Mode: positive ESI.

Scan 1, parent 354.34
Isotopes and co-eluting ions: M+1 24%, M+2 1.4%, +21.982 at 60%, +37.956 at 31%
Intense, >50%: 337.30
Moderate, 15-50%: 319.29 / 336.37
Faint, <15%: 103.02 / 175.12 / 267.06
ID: Tentative composition C22H44NO2+. The call may need more than this one scan. RT = 890 s CE 35.

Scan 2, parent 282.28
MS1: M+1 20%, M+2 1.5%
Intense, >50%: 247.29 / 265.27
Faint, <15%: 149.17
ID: Tentative composition C18H36NO+. The call may need more than this one scan. RT = 891 s CE 35.

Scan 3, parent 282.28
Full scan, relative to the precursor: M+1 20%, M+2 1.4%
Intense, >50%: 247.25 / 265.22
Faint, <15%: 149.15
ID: Tentative composition C18H36NO+. The call may need more than this one scan. RT = 890 s CE 35.

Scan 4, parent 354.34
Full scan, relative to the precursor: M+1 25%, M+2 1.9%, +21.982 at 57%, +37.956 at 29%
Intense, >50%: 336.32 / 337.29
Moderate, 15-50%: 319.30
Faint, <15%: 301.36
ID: Tentative composition C22H44NO2+. The call may need more than this one scan. RT = 894 s CE 35.

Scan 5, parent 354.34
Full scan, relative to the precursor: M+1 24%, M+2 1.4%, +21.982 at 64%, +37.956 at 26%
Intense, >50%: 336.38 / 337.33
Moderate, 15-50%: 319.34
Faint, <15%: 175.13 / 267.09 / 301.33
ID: Tentative composition C22H44NO2+. The call may need more than this one scan. RT = 891 s CE 35.

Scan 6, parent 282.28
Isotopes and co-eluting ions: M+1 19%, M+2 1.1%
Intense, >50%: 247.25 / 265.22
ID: Tentative composition C18H36NO+. The call may need more than this one scan. RT = 893 s CE 35.

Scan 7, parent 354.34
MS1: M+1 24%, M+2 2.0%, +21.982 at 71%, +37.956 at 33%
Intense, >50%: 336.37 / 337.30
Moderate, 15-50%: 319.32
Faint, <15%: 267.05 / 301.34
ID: Tentative composition C22H44NO2+. The call may need more than this one scan. RT = 895 s CE 35.

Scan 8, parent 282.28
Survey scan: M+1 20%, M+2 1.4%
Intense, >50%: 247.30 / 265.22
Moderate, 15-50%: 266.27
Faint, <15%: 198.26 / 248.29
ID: Tentative composition C18H36NO+. The call may need more than this one scan. RT = 891 s CE 35.

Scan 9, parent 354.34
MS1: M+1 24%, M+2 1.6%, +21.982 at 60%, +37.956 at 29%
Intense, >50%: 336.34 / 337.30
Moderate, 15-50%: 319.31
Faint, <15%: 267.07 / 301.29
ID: Tentative composition C22H44NO2+. The call may need more than this one scan. RT = 892 s CE 35.

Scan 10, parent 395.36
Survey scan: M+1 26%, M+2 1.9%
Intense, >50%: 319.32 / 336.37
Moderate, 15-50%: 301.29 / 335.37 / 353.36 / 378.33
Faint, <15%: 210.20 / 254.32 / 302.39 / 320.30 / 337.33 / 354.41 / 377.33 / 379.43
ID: Tentative composition C24H47N2O2+. The call may need more than this one scan. RT = 895 s CE 35.

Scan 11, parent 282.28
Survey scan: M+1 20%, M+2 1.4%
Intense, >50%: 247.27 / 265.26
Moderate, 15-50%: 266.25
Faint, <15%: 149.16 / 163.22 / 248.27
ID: Tentative composition C18H36NO+. The call may need more than this one scan. RT = 889 s CE 35.

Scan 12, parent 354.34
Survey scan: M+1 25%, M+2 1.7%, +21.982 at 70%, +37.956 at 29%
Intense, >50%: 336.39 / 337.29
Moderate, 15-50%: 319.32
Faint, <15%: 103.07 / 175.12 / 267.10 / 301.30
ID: Tentative composition C22H44NO2+. The call may need more than this one scan. RT = 890 s CE 35.

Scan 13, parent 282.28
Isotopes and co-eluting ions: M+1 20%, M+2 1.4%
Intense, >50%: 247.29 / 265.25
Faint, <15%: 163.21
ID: Tentative composition C18H36NO+. The call may need more than this one scan. RT = 892 s CE 35.

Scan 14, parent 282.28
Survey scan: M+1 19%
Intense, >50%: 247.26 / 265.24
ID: Tentative composition C18H36NO+. The call may need more than this one scan. RT = 894 s CE 35.

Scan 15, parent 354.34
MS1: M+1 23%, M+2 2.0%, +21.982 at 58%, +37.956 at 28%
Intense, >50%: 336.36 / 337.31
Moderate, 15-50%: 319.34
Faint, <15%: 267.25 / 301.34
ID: Tentative composition C22H44NO2+. The call may need more than this one scan. RT = 893 s CE 35.
